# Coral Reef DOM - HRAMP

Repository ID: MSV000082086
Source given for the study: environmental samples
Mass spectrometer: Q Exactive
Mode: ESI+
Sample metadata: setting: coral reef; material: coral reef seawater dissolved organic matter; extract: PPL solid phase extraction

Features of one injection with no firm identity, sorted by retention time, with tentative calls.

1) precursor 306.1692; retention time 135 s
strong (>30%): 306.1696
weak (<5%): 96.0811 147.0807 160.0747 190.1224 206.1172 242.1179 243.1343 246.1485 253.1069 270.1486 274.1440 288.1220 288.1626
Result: Fragments with one fitting formula: 96.0811 C6H10N+.

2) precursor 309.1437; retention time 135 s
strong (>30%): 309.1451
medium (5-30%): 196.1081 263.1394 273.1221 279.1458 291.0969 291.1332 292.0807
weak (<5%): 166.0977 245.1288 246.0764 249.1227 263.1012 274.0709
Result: Fragments with one fitting formula: 166.0977 C8H12N3O+.

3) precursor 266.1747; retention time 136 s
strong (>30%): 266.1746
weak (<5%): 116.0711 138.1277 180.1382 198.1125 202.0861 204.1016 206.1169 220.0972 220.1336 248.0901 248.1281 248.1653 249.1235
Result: Fragments with one fitting formula: 138.1277 C9H16N+, 116.0711 C5H10NO2+.

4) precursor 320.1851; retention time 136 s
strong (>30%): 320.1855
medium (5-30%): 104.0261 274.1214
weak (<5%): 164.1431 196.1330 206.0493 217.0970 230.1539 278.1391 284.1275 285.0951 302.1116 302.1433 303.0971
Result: Fragments with one fitting formula: 164.1431 C11H18N+.

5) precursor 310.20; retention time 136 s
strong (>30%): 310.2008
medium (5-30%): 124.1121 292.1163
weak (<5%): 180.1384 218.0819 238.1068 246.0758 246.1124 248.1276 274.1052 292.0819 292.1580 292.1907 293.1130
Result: Fragments with one fitting formula: 124.1121 C8H14N+.

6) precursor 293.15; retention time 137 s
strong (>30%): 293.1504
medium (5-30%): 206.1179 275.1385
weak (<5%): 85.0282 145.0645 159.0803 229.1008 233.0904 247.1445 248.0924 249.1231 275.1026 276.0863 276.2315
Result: Fragments with one fitting formula: 85.0282 C4H5O2+.

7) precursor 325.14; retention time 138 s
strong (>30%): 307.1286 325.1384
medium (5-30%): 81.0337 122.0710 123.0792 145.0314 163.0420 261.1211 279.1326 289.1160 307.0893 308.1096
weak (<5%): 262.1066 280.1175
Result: Fragments with one fitting formula: 122.0710 C6H8N3+, 81.0337 C5H5O+.

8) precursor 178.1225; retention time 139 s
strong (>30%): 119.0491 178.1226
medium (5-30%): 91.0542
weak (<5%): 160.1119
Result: Fragments with one fitting formula: 91.0542 C7H7+.

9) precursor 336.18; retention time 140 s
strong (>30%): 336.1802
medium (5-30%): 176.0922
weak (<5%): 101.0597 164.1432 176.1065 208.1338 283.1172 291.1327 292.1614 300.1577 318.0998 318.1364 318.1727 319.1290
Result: Fragments with one fitting formula: 164.1432 C11H18N+, 101.0597 C5H9O2+.

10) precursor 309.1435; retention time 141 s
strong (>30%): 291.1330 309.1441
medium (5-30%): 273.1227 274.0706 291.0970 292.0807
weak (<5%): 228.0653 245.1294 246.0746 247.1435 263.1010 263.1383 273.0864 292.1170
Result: No annotation.

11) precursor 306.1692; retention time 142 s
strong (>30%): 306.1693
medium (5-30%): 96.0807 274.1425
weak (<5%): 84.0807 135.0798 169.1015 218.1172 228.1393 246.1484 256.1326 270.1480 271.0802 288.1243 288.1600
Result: Fragments with one fitting formula: 169.1015 C13H13+, 96.0807 C6H10N+, 84.0807 C5H10N+.

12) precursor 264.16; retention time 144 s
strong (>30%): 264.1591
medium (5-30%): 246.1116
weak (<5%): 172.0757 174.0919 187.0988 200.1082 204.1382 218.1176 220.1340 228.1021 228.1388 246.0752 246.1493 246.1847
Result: Not annotated.

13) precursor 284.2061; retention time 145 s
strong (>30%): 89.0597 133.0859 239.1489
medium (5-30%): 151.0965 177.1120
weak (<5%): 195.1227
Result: Fragments with one fitting formula: 151.0965 C6H15O4+.

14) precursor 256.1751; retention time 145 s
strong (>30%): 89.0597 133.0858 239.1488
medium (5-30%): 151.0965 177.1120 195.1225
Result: Fragments with one fitting formula: 151.0965 C6H15O4+. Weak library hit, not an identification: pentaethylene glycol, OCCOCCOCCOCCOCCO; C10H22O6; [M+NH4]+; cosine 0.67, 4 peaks.

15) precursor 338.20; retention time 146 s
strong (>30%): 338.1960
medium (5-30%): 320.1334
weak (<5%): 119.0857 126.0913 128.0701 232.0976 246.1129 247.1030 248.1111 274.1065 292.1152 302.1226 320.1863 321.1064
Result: Fragments with one fitting formula: 126.0913 C7H12NO+, 119.0857 C9H11+.

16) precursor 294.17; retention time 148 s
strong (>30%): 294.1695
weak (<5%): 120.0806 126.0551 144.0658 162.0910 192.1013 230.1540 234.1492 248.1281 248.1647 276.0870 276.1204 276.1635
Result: Fragments with one fitting formula: 144.0658 C6H10NO3+, 126.0551 C6H8NO2+, 120.0806 C8H10N+.

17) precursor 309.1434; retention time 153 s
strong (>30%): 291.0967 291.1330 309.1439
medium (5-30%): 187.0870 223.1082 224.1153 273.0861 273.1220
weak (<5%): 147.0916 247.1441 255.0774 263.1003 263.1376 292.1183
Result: Fragments with one fitting formula: 147.0916 C9H11N2+.

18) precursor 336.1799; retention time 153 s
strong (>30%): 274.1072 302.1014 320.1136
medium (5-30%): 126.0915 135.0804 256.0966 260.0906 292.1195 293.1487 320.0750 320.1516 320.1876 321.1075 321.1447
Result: Fragments with one fitting formula: 135.0804 C9H11O+, 126.0915 C7H12NO+.

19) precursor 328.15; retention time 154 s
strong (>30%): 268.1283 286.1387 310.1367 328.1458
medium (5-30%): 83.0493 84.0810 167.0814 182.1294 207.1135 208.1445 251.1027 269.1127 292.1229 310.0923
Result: Fragments with one fitting formula: 167.0814 C8H11N2O2+, 84.0810 C5H10N+, 83.0493 C5H7O+.

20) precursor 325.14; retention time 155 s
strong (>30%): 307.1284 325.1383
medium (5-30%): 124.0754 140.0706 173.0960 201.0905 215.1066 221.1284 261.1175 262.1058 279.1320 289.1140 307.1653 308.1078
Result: Fragments with one fitting formula: 140.0706 C7H10NO2+, 124.0754 C7H10NO+.

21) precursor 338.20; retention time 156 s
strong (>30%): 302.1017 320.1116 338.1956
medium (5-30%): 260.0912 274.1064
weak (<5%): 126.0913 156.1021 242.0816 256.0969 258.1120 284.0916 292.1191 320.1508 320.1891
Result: Probably not a sample metabolite as such: iron adduct ion, FeC15H35N2ONa+.

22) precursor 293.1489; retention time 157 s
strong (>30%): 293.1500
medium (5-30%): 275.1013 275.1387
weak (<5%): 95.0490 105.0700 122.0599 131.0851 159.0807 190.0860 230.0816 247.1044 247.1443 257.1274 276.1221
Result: Fragments with one fitting formula: 131.0851 C10H11+, 122.0599 C7H8NO+, 105.0700 C8H9+, 95.0490 C6H7O+.

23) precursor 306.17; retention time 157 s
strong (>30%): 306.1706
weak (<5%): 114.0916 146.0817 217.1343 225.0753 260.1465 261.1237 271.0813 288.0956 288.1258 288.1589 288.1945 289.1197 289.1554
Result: Fragments with one fitting formula: 146.0817 C6H12NO3+, 114.0916 C6H12NO+.

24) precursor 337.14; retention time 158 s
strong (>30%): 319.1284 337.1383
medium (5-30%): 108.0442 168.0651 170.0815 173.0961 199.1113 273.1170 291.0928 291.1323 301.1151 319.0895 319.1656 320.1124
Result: Fragments with one fitting formula: 170.0815 C8H12NO3+, 108.0442 C6H6NO+.

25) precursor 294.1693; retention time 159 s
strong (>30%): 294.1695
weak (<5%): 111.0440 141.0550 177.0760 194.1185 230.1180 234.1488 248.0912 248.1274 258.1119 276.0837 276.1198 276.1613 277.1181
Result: Fragments with one fitting formula: 141.0550 C7H9O3+, 111.0440 C6H7O2+.

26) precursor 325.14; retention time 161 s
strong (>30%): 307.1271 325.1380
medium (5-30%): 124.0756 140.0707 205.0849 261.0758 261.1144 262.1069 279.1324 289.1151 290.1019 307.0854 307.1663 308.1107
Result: Fragments with one fitting formula: 140.0707 C7H10NO2+, 124.0756 C7H10NO+.

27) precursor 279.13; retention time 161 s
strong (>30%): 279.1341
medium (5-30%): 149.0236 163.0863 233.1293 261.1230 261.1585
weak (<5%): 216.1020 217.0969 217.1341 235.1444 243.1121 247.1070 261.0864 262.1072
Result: Unassigned.

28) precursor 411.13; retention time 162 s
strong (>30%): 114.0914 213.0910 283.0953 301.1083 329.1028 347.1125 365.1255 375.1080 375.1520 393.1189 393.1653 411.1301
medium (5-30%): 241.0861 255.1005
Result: Fragments with one fitting formula: 114.0914 C6H12NO+.

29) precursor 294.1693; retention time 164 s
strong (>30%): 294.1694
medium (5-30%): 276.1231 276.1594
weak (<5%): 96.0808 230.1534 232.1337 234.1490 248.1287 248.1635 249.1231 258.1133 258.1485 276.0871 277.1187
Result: Fragments with one fitting formula: 96.0808 C6H10N+.
